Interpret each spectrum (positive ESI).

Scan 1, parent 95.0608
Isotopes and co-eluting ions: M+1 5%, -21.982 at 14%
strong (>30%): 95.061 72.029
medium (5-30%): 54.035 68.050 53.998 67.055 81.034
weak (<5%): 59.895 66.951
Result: Mass differences fit HCN to 68.050. Low-mass fragments fit 68.050 C4H6N+, 67.055 C5H7+. It comes off at 4.3 min. Energy setting: 35.

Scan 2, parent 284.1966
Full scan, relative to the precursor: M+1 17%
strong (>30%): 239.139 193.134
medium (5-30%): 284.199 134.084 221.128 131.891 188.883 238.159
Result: Tentative composition C14H26N3O3+. It comes off at 4.3 min. Energy setting: 35.
Peaks: 284.199 precursor; 239.139 C12H19N2O3+ (loss of C2H7N); 193.134 C11H17N2O+ (loss of C3H9NO2); 134.084 C8H10N2+•

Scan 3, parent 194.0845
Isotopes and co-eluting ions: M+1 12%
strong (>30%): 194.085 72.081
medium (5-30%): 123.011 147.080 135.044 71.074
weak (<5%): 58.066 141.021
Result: Tentative composition C7H16NO3S+. It comes off at 4.0 min. Energy setting: 35.
Peaks: 194.085 precursor; 123.011 C3H7O3S+ (loss of C4H9N); 72.081 C4H10N+; 58.066 C3H8N+

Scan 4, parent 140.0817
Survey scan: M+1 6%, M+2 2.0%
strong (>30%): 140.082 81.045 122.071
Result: [M+H]+ of C6H9N3O, probably 4-Amino-5-hydroxymethyl-2-methylpyrimidine, Cc1ncc(CO)c(=N)[nH]1. Likely class: Diazines. It comes off at 4.3 min. Energy setting: 35.
Candidates for C6H9N3O [M+H]+, with the chance of each: 80% 4-Amino-5-hydroxymethyl-2-methylpyrimidine, Cc1ncc(CO)c(=N)[nH]1; 20% none of these
Peaks: 140.082 precursor; 122.071 C6H8N3+ (loss of H2O); 81.045 C4H5N2+ (loss of C2H5NO)

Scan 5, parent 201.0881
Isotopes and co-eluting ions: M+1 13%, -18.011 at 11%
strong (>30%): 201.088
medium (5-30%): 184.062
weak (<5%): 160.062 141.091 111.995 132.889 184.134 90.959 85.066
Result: Mass differences fit NH3 to 184.062. Candidate ion formulas, none certain: C9H9N6+ 0.83. If right, neutral C9H8N6, [M+H]+. If C9H9N6+: peaks explained: 184.062 C9H6N5+, 160.062 C7H6N5+. It comes off at 4.4 min. Energy setting: 35.

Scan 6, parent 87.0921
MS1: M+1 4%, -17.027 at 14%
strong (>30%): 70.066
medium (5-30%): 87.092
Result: C4H11N2+; most likely C4H10N2 as [M+H]+. No structure assigned. It comes off at 4.0 min. Energy setting: 35.
Candidates for C4H10N2 [M+H]+, with the chance of each: 11% 2-methylprop-1-ene-1,1-diamine, CC(C)=C(N)N; 4% 1-imino-2-methylpropan-2-amine, CC(C)(N)C=N; 4% but-3-ene-1,1-diamine, C=CCC(N)N; 4% 2-(methylideneamino)propan-2-amine, C=NC(C)(C)N; 3% pyrrolidin-3-amine, NC1CCNC1; 74% none of these
Peaks: 87.092 precursor; 70.066 C4H8N+ (loss of NH3)

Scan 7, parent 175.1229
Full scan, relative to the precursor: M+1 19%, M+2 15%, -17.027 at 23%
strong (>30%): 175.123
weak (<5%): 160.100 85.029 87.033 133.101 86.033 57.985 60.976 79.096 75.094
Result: Tentative composition C11H15N2+. It comes off at 4.4 min. Energy setting: 35.

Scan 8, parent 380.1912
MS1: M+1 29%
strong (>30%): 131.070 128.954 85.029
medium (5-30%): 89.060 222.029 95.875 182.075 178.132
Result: [M+NH4]+ of C16H26O9, probably O=C(O)CCCCC(=O)OCCOCCOC(=O)CCCCC(=O)O. A better scan would help confirm this. It comes off at 4.2 min. Energy setting: 35.
Candidates for C16H26O9 [M+NH4]+, with the chance of each: 74% O=C(O)CCCCC(=O)OCCOCCOC(=O)CCCCC(=O)O; 26% none of these
Peaks: 131.070 C6H11O3+; 89.060 C4H9O2+; 85.029 C4H5O2+

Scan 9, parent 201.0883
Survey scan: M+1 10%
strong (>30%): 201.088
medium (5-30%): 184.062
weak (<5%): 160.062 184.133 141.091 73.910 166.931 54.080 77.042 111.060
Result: C9H9N6+; most likely C9H8N6 as [M+H]+. No structure assigned. A better scan would help confirm this. It comes off at 4.2 min. Energy setting: 35.
Peaks: 201.088 precursor; 184.062 C9H6N5+ (loss of NH3); 160.062 C7H6N5+ (loss of C2H3N)

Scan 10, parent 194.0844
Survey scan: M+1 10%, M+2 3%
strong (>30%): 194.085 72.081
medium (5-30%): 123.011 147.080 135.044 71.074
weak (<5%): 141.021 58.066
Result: Tentative composition C7H16NO3S+. It comes off at 4.2 min. Energy setting: 35.
Peaks: 194.085 precursor; 123.011 C3H7O3S+ (loss of C4H9N); 72.081 C4H10N+; 58.066 C3H8N+

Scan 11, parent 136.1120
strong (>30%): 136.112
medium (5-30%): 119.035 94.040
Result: Tentative composition C9H14N+. The spectrum may be mixed. It comes off at 4.0 min. Energy setting: 35.

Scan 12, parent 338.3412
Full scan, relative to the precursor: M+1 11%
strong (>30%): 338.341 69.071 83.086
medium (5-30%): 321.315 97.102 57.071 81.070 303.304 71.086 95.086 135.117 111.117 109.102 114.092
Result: C22H44NO+; most likely C22H43NO as [M+H]+. No structure assigned. Likely class: Fatty Acyls. It comes off at 4.0 min. Energy setting: 35.
Peaks: 338.341 precursor; 135.117 C10H15+; 114.092 C6H12NO+; 111.117 C8H15+; 109.102 C8H13+; 97.102 C7H13+; 95.086 C7H11+; 83.086 C6H11+; 81.070 C6H9+; 71.086 C5H11+; 69.071 C5H9+; 57.071 C4H9+

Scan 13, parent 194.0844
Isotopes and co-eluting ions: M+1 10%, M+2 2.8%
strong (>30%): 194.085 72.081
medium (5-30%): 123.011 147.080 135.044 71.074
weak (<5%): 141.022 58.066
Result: Tentative composition C7H16NO3S+. It comes off at 4.4 min. Energy setting: 35.
Peaks: 194.085 precursor; 123.011 C3H7O3S+ (loss of C4H9N); 72.081 C4H10N+; 58.066 C3H8N+

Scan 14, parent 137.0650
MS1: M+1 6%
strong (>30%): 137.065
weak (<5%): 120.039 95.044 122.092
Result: The ion is C5H6N5+. What was isolated is the M+1 isotope of that ion. It comes off at 4.0 min. Energy setting: 35.

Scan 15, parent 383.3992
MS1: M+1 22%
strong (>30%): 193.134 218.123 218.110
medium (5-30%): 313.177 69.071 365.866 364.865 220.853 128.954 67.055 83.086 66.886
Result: Low-mass fragments fit 83.086 C6H11+, 69.071 C5H9+. It comes off at 4.3 min. Energy setting: 35.

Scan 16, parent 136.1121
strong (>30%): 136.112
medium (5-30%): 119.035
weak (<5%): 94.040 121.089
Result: Tentative composition C9H14N+. The spectrum may be mixed. It comes off at 4.2 min. Energy setting: 35.

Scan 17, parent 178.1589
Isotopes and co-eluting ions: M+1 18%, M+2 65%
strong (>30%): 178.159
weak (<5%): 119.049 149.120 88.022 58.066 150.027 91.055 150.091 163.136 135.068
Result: Tentative composition C12H20N+. It comes off at 4.1 min. Energy setting: 35.

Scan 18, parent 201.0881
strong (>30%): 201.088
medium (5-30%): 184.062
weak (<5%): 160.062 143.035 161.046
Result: C9H9N6+; most likely C9H8N6 as [M+H]+. No structure assigned. It comes off at 4.0 min. Energy setting: 35.
Candidates for C9H8N6 [M+H]+, with the chance of each: 6% CC1=Nc2nc(=N)nc3cccc(n23)N1; 4% 7-(1H-imidazol-2-yl)-1H-imidazo[4,5-b]pyridin-5-amine, Nc1cc(-c2ncc[nH]2)c2[nH]cnc2n1; 90% none of these
Peaks: 201.088 precursor; 184.062 C9H6N5+ (loss of NH3); 160.062 C7H6N5+ (loss of C2H3N)

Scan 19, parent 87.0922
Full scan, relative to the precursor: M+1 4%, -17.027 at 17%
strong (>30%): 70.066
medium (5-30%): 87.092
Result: C4H11N2+; most likely C4H10N2 as [M+H]+. No structure assigned. It comes off at 4.1 min. Energy setting: 35.
Candidates for C4H10N2 [M+H]+, with the chance of each: 11% 2-methylprop-1-ene-1,1-diamine, CC(C)=C(N)N; 4% 1-imino-2-methylpropan-2-amine, CC(C)(N)C=N; 4% but-3-ene-1,1-diamine, C=CCC(N)N; 4% 2-(methylideneamino)propan-2-amine, C=NC(C)(C)N; 3% pyrrolidin-3-amine, NC1CCNC1; 74% none of these
Peaks: 87.092 precursor; 70.066 C4H8N+ (loss of NH3)

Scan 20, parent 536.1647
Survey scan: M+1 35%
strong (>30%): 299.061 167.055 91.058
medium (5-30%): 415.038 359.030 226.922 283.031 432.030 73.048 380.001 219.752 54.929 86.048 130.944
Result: Reads as siloxane background ion. It comes off at 4.4 min. Energy setting: 35.

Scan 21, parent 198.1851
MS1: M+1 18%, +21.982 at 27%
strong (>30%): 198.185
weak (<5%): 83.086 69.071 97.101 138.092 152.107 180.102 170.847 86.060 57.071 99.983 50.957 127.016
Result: The ion is C12H24NO+. It comes off at 4.3 min. Energy setting: 35.

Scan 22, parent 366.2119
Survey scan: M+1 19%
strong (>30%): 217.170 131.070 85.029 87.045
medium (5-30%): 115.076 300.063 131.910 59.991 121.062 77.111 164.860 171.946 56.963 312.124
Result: Low-mass fragments fit 131.070 C6H11O3+, 115.076 C6H11O2+, 87.045 C4H7O2+, 85.029 C4H5O2+. It comes off at 4.3 min. Energy setting: 35.

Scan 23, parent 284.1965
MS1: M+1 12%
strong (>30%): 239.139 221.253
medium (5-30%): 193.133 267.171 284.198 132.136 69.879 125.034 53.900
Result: Mass differences fit NH3 to 267.171, C2H7N to 239.139, C3H9NO2 to 193.133. It comes off at 4.1 min. Energy setting: 35.

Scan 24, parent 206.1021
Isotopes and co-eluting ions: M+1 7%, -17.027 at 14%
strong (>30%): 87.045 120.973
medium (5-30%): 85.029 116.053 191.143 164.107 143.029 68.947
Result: Tentative composition C8H16NO5+. This spectrum alone may not be enough to confirm it. It comes off at 4.1 min. Energy setting: 35.
Peaks: 87.045 C4H7O2+; 85.029 C4H5O2+

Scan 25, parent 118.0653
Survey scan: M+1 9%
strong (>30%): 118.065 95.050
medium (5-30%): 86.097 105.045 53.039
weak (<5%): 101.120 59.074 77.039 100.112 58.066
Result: The ion is C8H8N+. It comes off at 4.2 min. Energy setting: 35.

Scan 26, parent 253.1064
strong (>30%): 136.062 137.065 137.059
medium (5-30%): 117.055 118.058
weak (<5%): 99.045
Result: Low-mass fragments fit 136.062 C5H6N5+, 117.055 C5H9O3+. Possible markers: 136.062 (protonated adenine). The spectrum may be mixed. It comes off at 4.0 min. Energy setting: 35.

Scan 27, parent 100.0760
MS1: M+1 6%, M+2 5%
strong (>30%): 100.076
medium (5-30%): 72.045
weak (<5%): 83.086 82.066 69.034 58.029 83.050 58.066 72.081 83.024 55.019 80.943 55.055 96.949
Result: C5H10NO+; most likely C5H9NO as [M+H]+. No structure assigned. It comes off at 4.1 min. Energy setting: 35.
Candidates for C5H9NO [M+H]+, with the chance of each: 16% Butyl isocyanate, CCCCN=C=O; 7% 4-ethylazetidin-2-one, CCC1CC(=O)N1; 77% none of these
Peaks: 100.076 precursor; 83.050 C5H7O+ (loss of NH3); 82.066 C5H8N+ (loss of H2O); 72.081 C4H10N+ (loss of CO); 72.045 C3H6NO+ (loss of C2H4); 69.034 C4H5O+ (loss of CH5N); 58.066 C3H8N+ (loss of C2H2O); 58.029 C2H4NO+ (loss of C3H6); 55.055 C4H7+ (loss of CH3NO); 55.019 C3H3O+ (loss of C2H7N)

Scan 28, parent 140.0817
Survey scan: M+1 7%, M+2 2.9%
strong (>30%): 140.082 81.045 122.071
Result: [M+H]+ of C6H9N3O, probably 4-Amino-5-hydroxymethyl-2-methylpyrimidine, Cc1ncc(CO)c(=N)[nH]1. Likely class: Diazines. It comes off at 4.5 min. Energy setting: 35.
Candidates for C6H9N3O [M+H]+, with the chance of each: 80% 4-Amino-5-hydroxymethyl-2-methylpyrimidine, Cc1ncc(CO)c(=N)[nH]1; 20% none of these
Peaks: 140.082 precursor; 122.071 C6H8N3+ (loss of H2O); 81.045 C4H5N2+ (loss of C2H5NO)

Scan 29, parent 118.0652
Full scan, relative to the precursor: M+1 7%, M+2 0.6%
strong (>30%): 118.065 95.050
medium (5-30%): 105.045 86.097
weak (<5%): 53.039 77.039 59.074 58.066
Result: Tentative composition C8H8N+. It comes off at 4.4 min. Energy setting: 35.

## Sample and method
Mass spectrometer: Q Exactive
Study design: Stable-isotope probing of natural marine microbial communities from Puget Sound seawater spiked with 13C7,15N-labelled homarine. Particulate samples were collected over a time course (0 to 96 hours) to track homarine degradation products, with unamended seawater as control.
Method: HILIC positive mode DDA
Run type: standard
Material: standard mix of compounds in water
Run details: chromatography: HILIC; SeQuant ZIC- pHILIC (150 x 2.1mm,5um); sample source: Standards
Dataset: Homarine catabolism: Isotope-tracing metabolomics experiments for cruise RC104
